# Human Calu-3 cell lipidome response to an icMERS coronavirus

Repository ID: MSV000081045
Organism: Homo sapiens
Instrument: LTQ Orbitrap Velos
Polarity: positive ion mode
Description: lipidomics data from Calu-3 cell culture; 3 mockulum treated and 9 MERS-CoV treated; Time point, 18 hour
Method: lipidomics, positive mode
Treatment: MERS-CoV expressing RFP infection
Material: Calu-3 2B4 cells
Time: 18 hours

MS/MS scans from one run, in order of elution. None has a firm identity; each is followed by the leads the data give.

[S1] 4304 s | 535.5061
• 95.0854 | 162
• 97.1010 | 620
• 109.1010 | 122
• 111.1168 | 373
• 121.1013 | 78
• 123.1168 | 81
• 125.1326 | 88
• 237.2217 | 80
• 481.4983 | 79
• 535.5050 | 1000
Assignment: Formula candidates: C35H67O3+, score 0.89. If C35H67O3+: fragment formulas: 481.4983 C32H65O2+, 237.2217 C16H29O+, 125.1326 C9H17+, 123.1168 C9H15+, 121.1013 C9H13+, 111.1168 C8H15+, 109.1010 C8H13+, 97.1010 C7H13+, 95.0854 C7H11+.

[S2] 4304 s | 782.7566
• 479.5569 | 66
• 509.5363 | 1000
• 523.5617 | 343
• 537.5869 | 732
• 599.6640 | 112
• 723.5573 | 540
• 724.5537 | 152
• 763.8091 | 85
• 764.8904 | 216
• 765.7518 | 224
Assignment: Composition C49H100NO5+; not identified further. This scan alone may not settle the call.

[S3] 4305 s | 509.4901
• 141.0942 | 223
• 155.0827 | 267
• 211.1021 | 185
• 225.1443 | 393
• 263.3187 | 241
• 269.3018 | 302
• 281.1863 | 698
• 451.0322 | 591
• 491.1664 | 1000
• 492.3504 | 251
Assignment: Tentative composition C33H65O3+. This scan alone may not settle the call. Some main peaks are unassigned, so the spectrum may be mixed.

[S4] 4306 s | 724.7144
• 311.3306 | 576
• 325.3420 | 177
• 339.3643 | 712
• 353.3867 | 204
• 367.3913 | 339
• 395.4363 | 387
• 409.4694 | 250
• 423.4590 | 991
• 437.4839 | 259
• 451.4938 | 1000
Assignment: Tentative composition C46H94NO4+. This scan alone may not settle the call.

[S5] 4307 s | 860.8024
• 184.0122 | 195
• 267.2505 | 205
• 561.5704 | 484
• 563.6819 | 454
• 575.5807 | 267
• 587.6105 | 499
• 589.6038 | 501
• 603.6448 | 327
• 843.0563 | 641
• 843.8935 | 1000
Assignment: Tentative composition C55H106NO5+. This scan alone may not settle the call.

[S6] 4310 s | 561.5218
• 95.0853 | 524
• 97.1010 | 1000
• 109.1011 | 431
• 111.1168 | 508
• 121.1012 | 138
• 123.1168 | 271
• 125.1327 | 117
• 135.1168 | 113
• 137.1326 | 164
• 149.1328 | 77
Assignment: Formula candidates: C37H69O3+, score 0.89. If C37H69O3+: main product ions: 149.1328 C11H17+, 137.1326 C10H17+, 135.1168 C10H15+, 125.1327 C9H17+, 123.1168 C9H15+, 121.1012 C9H13+, 111.1168 C8H15+, 109.1011 C8H13+, 97.1010 C7H13+, 95.0853 C7H11+.

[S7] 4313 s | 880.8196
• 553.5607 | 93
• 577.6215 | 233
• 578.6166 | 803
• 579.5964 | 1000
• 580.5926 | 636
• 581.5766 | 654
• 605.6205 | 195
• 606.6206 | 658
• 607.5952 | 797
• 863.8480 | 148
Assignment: Tentative composition C55H108NO6+. The selected precursor is its M+2 isotope peak.

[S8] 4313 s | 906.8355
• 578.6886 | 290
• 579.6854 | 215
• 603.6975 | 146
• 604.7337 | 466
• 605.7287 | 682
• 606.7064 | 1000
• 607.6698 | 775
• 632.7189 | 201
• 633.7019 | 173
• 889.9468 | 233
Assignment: Tentative composition C57H110NO6+. The selected precursor is its M+2 isotope peak.

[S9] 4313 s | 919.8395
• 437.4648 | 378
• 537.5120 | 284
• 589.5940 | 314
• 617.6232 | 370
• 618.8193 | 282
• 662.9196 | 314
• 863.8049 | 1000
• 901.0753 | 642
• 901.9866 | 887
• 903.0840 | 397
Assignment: Tentative composition C57H111N2O6+. Another ion of the same compound would help confirm this.

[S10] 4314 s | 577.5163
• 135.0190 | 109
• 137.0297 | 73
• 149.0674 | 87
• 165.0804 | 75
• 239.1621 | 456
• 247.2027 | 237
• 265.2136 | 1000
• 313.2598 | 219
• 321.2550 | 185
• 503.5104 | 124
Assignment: Composition C37H69O4+; not identified further. This scan alone may not settle the call.

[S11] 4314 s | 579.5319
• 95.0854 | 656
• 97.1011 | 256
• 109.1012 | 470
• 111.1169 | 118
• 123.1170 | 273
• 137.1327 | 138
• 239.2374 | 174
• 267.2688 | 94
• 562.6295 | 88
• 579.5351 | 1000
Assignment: Tentative composition C37H71O4+.
Fragment ions: 579.5351: precursor; 267.2688: C18H35O+; 239.2374: C16H31O+; 137.1327: C10H17+; 123.1170: C9H15+; 111.1169: C8H15+; 109.1012: C8H13+; 97.1011: C7H13+; 95.0854: C7H11+

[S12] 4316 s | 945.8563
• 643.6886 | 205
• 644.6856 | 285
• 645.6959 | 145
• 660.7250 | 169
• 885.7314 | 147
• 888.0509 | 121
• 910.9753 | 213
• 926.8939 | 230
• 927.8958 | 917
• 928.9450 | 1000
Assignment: Tentative composition C59H113N2O6+. Another ion of the same compound would help confirm this.

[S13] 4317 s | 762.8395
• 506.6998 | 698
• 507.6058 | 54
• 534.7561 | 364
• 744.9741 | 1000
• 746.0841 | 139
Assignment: Tentative composition C52H108NO+. This scan alone may not settle the call.

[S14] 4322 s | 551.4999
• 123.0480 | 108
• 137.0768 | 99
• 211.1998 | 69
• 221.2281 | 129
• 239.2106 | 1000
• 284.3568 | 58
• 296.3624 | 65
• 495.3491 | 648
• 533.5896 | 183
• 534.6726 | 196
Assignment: Composition C35H67O4+; not identified further. This scan alone may not settle the call.

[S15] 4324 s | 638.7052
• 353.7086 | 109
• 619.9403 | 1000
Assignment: Reads as inorganic or metal-containing ion. (p = 0.80)

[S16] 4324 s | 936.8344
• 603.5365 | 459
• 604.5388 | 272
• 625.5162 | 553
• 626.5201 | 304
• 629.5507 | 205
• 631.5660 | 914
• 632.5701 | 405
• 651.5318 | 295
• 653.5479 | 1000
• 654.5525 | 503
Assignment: Tentative composition C61H110NO5+.
Fragment ions: 653.5479: C43H73O4+; 651.5318: C43H71O4+; 631.5660: C41H75O4+; 629.5507: C41H73O4+; 603.5365: C39H71O4+

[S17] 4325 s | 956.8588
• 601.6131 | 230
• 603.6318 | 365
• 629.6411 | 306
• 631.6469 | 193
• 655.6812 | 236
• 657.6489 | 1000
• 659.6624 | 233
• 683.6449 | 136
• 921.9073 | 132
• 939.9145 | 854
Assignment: Tentative composition C61H114NO6+.

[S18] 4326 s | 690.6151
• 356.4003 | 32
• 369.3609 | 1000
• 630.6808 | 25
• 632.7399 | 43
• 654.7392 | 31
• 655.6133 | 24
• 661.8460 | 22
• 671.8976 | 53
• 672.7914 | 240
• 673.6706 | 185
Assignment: Tentative composition C47H80NO2+. This scan alone may not settle the call. (p = 0.84)

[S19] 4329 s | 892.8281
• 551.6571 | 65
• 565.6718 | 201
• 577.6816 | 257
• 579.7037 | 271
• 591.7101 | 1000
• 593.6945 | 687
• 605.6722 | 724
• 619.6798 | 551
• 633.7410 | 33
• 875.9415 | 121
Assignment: Tentative composition C56H110NO6+. This scan alone may not settle the call.

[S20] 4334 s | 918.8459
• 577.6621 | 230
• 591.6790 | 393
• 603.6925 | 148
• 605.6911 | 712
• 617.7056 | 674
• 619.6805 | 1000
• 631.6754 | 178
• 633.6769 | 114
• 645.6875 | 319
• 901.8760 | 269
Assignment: Tentative composition C58H112NO6+. This scan alone may not settle the call.

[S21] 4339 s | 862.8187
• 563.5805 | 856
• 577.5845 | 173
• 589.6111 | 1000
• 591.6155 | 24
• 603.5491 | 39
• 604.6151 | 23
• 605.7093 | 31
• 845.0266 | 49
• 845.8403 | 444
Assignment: Tentative composition C55H108NO5+. This scan alone may not settle the call.

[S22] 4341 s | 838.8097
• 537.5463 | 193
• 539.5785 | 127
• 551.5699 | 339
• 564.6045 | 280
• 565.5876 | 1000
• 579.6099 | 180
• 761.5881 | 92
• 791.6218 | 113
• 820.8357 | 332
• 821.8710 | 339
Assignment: Tentative composition C53H106NO5+. The selected precursor is its M+2 isotope peak.

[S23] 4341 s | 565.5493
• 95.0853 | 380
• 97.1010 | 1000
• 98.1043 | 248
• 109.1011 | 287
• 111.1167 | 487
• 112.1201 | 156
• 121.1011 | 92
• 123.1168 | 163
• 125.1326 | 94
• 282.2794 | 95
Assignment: Low-mass fragments fit 125.1326 C9H17+, 123.1168 C9H15+, 121.1011 C9H13+, 111.1167 C8H15+, 109.1011 C8H13+, 97.1010 C7H13+, 95.0853 C7H11+.

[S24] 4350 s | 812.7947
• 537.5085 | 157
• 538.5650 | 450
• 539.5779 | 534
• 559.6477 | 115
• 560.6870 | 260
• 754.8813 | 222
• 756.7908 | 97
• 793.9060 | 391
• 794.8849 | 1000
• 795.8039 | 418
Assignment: Tentative composition C51H104NO5+. The selected precursor is its M+2 isotope peak.

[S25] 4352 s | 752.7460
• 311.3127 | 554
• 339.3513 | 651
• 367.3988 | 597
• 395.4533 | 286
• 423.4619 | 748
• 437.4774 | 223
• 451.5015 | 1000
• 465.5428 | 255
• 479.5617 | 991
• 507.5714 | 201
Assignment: Tentative composition C48H98NO4+.

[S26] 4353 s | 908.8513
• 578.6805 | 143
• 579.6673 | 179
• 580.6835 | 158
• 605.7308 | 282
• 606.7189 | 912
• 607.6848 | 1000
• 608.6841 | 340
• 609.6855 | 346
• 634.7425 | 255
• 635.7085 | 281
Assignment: Tentative composition C57H112NO6+. The selected precursor is its M+2 isotope peak.

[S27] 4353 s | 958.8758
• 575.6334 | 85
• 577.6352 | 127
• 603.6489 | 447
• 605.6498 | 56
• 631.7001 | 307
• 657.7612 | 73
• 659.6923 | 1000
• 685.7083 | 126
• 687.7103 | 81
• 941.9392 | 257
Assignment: Tentative composition C61H116NO6+. This scan alone may not settle the call. (p = 0.73)

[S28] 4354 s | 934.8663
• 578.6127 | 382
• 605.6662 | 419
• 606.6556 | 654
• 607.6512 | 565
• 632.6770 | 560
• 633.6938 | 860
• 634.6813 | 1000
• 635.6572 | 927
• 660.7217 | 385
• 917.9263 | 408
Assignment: Tentative composition C59H114NO6+. The selected precursor is its M+2 isotope peak.

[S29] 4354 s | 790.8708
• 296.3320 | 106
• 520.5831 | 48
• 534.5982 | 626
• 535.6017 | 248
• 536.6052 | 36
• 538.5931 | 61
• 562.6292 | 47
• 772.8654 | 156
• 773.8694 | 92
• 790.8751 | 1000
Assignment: Tentatively N,N-dioctadecyloctadecan-1-amine oxide, CCCCCCCCCCCCCCCCCC[N+]([O-])(CCCCCCCCCCCCCCCCCC)CCCCCCCCCCCCCCCCCC or a related isomer (C54H111NO, [M+H]+). (p = 0.59).
Fragment ions: 790.8751: precursor; 772.8654: C54H110N+ (H2O lost); 562.6292: C39H80N+; 538.5931: C36H76NO+; 534.5982: C37H76N+; 520.5831: C36H74N+; 296.3320: C20H42N+
Candidates for C54H111NO [M+H]+, with the chance of each: 0.59 N,N-dioctadecyloctadecan-1-amine oxide, CCCCCCCCCCCCCCCCCC[N+]([O-])(CCCCCCCCCCCCCCCCCC)CCCCCCCCCCCCCCCCCC; 0.41 none of these

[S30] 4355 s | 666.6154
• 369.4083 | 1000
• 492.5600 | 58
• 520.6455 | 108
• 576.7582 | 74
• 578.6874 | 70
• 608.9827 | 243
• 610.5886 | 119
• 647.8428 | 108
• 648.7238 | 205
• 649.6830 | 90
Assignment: Reads as inorganic or metal-containing ion. (p = 0.65)

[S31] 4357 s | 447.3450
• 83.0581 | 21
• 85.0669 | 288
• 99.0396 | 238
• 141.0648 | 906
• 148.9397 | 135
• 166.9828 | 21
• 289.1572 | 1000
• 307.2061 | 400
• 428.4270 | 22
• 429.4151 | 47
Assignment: Tentative composition C28H47O4+. This scan alone may not settle the call. Some main peaks are unassigned, so the spectrum may be mixed.

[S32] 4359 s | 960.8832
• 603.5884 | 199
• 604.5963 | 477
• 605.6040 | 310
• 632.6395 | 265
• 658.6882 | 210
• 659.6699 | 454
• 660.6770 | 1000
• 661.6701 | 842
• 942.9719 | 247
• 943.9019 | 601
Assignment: Tentative composition C61H116NO6+. The selected precursor is its M+2 isotope peak.

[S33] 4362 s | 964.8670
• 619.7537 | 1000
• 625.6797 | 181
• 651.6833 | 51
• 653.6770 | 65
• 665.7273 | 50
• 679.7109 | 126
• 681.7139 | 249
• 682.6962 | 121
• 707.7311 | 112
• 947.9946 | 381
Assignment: Tentative composition C63H114NO5+. This scan alone may not settle the call.

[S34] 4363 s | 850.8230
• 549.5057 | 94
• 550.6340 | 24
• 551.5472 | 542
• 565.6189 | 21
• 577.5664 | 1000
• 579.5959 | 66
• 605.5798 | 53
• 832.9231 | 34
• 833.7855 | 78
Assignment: Tentative composition C54H108NO5+. This scan alone may not settle the call.
